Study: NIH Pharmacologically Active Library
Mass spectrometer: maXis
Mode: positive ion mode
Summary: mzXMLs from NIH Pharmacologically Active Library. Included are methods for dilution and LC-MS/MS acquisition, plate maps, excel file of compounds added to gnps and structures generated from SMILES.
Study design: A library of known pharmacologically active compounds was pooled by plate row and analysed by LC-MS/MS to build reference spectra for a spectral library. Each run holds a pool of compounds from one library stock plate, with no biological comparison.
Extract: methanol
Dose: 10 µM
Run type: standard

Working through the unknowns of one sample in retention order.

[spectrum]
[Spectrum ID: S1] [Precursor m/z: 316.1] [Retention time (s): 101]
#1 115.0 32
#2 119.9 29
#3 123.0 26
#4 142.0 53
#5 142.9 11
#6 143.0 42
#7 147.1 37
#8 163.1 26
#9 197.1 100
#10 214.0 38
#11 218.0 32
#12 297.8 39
Tentatively Bumetrizole, Cc1cc(-n2nc3ccc(Cl)cc3n2)c(O)c(C(C)(C)C)c1 or a related isomer (C17H18ClN3O, [M+H]+). This scan alone may not settle the call.
Structure candidates for C17H18ClN3O [M+H]+, most likely first: Bumetrizole, Cc1cc(-n2nc3ccc(Cl)cc3n2)c(O)c(C(C)(C)C)c1 (38%); not listed (62%)

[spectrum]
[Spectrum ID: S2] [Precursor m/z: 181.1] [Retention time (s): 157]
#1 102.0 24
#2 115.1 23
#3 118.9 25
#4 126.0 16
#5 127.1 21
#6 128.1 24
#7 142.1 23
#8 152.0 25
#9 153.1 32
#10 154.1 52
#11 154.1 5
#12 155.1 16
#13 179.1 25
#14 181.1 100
Likely formula C12H8N2 ([M+H]+, ion C12H9N2+).

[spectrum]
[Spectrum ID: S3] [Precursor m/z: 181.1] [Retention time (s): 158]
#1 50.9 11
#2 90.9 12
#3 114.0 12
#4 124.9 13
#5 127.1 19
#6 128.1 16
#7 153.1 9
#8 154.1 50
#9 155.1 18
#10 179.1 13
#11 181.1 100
Tentatively 1,10-Phenanthroline, c1cnc2c(c1)ccc1cccnc12 (C12H8N2, [M+H]+).

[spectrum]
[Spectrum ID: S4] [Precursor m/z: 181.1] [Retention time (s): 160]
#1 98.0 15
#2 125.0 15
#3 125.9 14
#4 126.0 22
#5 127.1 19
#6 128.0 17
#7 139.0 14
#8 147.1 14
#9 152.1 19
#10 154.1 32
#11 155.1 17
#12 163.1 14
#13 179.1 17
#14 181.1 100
Likely formula C12H8N2 ([M+H]+, ion C12H9N2+).

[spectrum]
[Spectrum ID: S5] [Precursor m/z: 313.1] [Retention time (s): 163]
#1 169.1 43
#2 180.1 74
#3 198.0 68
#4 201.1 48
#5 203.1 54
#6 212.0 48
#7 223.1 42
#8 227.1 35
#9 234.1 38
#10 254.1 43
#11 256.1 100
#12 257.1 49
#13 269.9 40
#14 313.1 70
Composition C17H21N4S+; not identified further.

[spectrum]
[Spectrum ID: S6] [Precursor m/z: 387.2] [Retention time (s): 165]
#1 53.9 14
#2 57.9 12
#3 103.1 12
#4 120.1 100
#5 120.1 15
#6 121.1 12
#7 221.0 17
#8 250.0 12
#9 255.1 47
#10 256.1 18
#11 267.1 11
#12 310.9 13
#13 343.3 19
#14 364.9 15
Tentatively APNEA, Nc1ccc(CCNc2ncnc3c2ncn3C2OC(CO)C(O)C2O)cc1 (C18H22N6O4, [M+H]+).
Structure candidates for C18H22N6O4 [M+H]+, most likely first: APNEA, Nc1ccc(CCNc2ncnc3c2ncn3C2OC(CO)C(O)C2O)cc1 (68%); Cc1ccc(N)cc1CNc1ncnc2c1ncn2C1OC(CO)C(O)C1O (4%); not listed (28%)

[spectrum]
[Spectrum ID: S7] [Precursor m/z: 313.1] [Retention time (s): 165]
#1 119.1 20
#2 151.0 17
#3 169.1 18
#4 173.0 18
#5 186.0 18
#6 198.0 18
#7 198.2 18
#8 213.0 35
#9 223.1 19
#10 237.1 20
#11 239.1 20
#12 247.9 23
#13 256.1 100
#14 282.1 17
Tentatively olanzapine, Cc1cc2c(s1)Nc1ccccc1N=C2N1CCN(C)CC1 (C17H20N4S, [M+H]+).

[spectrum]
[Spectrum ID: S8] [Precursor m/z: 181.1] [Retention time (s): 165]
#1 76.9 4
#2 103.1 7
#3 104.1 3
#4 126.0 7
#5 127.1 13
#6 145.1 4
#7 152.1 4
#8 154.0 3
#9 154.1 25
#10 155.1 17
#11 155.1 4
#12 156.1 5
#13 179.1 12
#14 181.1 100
Tentatively 1,10-Phenanthroline, c1cnc2c(c1)ccc1cccnc12 (C12H8N2, [M+H]+).

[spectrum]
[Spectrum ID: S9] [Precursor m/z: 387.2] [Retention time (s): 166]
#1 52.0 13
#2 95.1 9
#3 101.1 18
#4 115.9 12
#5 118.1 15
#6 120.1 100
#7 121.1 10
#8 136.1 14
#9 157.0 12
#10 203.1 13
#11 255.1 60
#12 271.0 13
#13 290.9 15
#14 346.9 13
Likely APNEA, Nc1ccc(CCNc2ncnc3c2ncn3C2OC(CO)C(O)C2O)cc1 (C18H22N6O4, [M+H]+).
Structure candidates for C18H22N6O4 [M+H]+, most likely first: APNEA, Nc1ccc(CCNc2ncnc3c2ncn3C2OC(CO)C(O)C2O)cc1 (77%); not listed (23%)

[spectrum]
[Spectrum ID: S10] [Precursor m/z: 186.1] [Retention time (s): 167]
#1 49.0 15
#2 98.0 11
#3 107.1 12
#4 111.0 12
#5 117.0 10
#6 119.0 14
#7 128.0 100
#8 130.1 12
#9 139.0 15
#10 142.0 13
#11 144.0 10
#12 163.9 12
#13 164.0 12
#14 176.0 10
[M+H]+ of C7H11N3O3; probably Secnidazole, Cc1ncc([N+](=O)[O-])n1CC(C)O or a near isomer.

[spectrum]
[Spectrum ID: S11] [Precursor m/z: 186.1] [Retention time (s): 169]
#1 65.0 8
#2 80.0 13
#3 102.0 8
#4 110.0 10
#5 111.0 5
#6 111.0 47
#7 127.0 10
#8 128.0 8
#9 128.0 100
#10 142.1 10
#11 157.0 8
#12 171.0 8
Tentatively Secnidazole, Cc1ncc([N+](=O)[O-])n1CC(C)O or a related isomer (C7H11N3O3, [M+H]+).
Structure candidates for C7H11N3O3 [M+H]+, most likely first: Secnidazole, Cc1ncc([N+](=O)[O-])n1CC(C)O (47%); Ternidazole, Cc1ncc([N+](=O)[O-])n1CCCO (4%); not listed (49%)

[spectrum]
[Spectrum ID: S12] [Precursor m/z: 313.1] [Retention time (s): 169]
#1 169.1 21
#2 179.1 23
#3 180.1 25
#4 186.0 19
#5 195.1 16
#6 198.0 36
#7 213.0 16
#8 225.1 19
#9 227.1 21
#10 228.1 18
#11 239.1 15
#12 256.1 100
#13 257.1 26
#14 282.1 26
Best ion formula, uncertain: C17H21N4S+.

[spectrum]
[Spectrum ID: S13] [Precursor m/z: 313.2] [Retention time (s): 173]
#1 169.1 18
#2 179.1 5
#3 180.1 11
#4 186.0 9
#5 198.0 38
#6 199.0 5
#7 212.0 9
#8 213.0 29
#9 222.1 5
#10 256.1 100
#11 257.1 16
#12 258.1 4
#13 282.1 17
Likely olanzapine, Cc1cc2c(s1)Nc1ccccc1N=C2N1CCN(C)CC1 (C17H20N4S, [M+H]+).
Structure candidates for C17H20N4S [M+H]+, most likely first: olanzapine, Cc1cc2c(s1)Nc1ccccc1N=C2N1CCN(C)CC1 (84%); CN1CCN(C2=Nc3ccccc3N(C)c3cscc32)CC1 (4%); not listed (12%)

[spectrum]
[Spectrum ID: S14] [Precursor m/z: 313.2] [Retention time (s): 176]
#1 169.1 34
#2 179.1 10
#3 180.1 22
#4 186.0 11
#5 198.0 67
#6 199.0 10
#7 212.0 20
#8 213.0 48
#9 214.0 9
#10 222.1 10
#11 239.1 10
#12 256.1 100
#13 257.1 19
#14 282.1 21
Likely olanzapine, Cc1cc2c(s1)Nc1ccccc1N=C2N1CCN(C)CC1 (C17H20N4S, [M+H]+). Likely class: Benzodiazepines.
Structure candidates for C17H20N4S [M+H]+, most likely first: olanzapine, Cc1cc2c(s1)Nc1ccccc1N=C2N1CCN(C)CC1 (83%); CN1CCN(C2=Nc3ccccc3N(C)c3cscc32)CC1 (4%); not listed (13%)

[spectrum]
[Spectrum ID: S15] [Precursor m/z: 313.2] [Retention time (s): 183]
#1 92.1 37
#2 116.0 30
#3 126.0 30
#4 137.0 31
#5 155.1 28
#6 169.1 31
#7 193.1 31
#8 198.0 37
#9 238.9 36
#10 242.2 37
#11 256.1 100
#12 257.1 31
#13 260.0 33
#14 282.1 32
Composition C17H21N4S+; not identified further. This scan alone may not settle the call.

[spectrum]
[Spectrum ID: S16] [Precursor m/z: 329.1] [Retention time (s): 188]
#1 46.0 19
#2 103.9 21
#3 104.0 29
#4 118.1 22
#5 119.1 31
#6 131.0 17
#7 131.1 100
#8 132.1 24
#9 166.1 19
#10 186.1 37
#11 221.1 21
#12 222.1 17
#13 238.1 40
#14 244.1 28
Best ion formula, uncertain: C18H20ClN4+. The selected precursor is its M+2 isotope peak.

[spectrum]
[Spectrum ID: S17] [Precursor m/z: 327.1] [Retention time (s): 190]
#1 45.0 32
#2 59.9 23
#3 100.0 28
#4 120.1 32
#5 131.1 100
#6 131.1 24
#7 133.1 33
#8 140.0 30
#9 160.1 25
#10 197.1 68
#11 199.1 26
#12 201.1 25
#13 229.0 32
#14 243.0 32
Tentatively Clc1ccc(N2CCN(Cc3c[nH]c4ncccc34)CC2)cc1 (C18H19ClN4, [M+H]+).

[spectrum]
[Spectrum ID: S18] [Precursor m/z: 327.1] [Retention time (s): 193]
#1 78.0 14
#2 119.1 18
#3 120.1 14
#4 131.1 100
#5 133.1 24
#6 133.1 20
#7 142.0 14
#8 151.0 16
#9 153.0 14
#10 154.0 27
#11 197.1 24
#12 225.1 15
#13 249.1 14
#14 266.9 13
Tentatively Clc1ccc(N2CCN(Cc3c[nH]c4ncccc34)CC2)cc1 (C18H19ClN4, [M+H]+).

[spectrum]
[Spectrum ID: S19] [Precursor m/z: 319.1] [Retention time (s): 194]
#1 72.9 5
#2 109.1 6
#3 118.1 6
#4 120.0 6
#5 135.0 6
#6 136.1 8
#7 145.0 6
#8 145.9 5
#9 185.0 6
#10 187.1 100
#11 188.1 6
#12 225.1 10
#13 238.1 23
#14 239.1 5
Best ion formula, uncertain: C19H20NaO3+. Another ion of the same compound would help confirm this.

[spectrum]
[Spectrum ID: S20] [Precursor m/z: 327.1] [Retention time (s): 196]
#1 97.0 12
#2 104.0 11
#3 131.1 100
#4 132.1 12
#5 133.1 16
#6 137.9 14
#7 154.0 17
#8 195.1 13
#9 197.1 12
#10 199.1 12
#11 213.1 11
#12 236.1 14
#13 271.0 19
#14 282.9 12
Tentatively Clc1ccc(N2CCN(Cc3c[nH]c4ncccc34)CC2)cc1 (C18H19ClN4, [M+H]+).
Structure candidates for C18H19ClN4 [M+H]+, most likely first: Clc1ccc(N2CCN(Cc3c[nH]c4ncccc34)CC2)cc1 (58%); not listed (42%)

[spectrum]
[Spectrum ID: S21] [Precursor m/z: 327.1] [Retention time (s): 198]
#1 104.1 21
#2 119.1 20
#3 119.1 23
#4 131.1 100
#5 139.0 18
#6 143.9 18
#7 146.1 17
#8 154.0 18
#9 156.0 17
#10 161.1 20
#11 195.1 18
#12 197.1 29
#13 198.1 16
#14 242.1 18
Tentatively Clc1ccc(N2CCN(Cc3c[nH]c4ncccc34)CC2)cc1 (C18H19ClN4, [M+H]+).

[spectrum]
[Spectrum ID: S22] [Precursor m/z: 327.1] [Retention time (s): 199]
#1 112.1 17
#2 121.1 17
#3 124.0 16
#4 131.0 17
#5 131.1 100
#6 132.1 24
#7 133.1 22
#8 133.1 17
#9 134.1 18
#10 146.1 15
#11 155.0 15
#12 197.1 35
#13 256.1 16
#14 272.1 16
Likely Clc1ccc(N2CCN(Cc3c[nH]c4ncccc34)CC2)cc1 (C18H19ClN4, [M+H]+).

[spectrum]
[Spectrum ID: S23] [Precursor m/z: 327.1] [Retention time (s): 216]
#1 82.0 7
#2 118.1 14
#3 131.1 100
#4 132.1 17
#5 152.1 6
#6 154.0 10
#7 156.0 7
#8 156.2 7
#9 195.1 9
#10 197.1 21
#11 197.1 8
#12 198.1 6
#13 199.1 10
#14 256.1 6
Tentatively Clc1ccc(N2CCN(Cc3c[nH]c4ncccc34)CC2)cc1 (C18H19ClN4, [M+H]+).
Structure candidates for C18H19ClN4 [M+H]+, most likely first: Clc1ccc(N2CCN(Cc3c[nH]c4ncccc34)CC2)cc1 (58%); not listed (42%)

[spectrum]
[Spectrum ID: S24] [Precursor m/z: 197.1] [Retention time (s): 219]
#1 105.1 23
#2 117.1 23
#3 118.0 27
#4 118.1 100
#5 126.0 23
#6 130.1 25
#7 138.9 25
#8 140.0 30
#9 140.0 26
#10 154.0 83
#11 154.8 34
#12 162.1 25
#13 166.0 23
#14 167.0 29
Tentatively 1-(3-Chlorophenyl)piperazine, Clc1cccc(N2CCNCC2)c1 (C10H13ClN2, [M+H]+).

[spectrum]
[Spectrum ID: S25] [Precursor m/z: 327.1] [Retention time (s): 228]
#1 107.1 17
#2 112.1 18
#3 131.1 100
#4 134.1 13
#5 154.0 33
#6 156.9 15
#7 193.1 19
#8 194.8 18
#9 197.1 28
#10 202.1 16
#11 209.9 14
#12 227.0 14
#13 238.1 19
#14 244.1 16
Tentatively Clc1ccc(N2CCN(Cc3c[nH]c4ncccc34)CC2)cc1 (C18H19ClN4, [M+H]+).

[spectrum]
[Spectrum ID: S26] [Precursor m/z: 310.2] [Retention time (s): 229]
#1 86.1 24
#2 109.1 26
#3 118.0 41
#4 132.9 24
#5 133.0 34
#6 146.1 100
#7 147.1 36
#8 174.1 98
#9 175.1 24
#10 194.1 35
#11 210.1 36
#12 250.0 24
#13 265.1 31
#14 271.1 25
Best ion formula, uncertain: C19H24N3O+.

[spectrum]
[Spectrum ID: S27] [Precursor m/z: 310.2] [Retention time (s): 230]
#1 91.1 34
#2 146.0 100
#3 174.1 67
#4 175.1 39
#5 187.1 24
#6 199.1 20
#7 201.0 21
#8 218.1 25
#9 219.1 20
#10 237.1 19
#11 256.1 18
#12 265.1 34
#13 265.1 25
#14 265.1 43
Best ion formula, uncertain: C19H24N3O+. This scan alone may not settle the call.

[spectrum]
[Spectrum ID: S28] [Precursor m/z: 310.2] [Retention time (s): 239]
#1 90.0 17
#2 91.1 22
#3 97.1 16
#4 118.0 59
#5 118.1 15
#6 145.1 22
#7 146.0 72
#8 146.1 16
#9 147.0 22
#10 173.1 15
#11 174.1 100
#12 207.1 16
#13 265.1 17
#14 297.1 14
Tentatively Benzydamine, CN(C)CCCOc1nn(Cc2ccccc2)c2ccccc12 (C19H23N3O, [M+H]+).

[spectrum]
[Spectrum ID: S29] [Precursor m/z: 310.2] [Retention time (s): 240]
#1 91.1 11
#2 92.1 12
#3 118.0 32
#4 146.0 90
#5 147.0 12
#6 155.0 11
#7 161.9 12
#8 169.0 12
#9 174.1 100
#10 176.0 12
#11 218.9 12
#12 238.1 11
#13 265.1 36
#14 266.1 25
Tentatively Benzydamine, CN(C)CCCOc1nn(Cc2ccccc2)c2ccccc12 (C19H23N3O, [M+H]+). This scan alone may not settle the call.
Structure candidates for C19H23N3O [M+H]+, most likely first: Benzydamine, CN(C)CCCOc1nn(Cc2ccccc2)c2ccccc12 (54%); not listed (46%)
